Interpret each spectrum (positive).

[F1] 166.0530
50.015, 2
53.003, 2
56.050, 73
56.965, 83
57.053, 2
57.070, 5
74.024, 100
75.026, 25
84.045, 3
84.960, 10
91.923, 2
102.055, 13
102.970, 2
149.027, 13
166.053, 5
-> [M+H]+ of C5H11NO3S, probably Methionine sulfoxide, C[S+]([O-])CCC(N)C(=O)O. Estimated probability 0.88. RT 90 s.
Annotated peaks: 166.053: precursor | 149.027: C5H9O3S+ | 102.055: C4H8NO2+ (*CCC(N)C(=O)O) | 74.024: C2H4NO2+ | 57.070: C4H9+ | 56.050: C3H6N+
Possible structures for C5H11NO3S [M+H]+ (probability): Methionine sulfoxide, C[S+]([O-])CCC(N)C(=O)O 88% | none of these 12%

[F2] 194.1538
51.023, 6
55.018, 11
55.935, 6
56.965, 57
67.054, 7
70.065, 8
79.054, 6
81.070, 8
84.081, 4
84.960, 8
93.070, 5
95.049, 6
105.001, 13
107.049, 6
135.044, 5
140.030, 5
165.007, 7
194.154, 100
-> Ion formula probably C12H20NO+. This scan alone may not settle the call. RT 90 s.

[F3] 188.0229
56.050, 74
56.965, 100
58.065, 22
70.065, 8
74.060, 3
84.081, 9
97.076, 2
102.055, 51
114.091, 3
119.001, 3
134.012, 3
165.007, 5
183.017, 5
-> Small ions: 56.050 C3H6N+. No confident formula. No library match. RT 91 s.

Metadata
Species: Homo sapiens
Acquired on: Q Exactive
Study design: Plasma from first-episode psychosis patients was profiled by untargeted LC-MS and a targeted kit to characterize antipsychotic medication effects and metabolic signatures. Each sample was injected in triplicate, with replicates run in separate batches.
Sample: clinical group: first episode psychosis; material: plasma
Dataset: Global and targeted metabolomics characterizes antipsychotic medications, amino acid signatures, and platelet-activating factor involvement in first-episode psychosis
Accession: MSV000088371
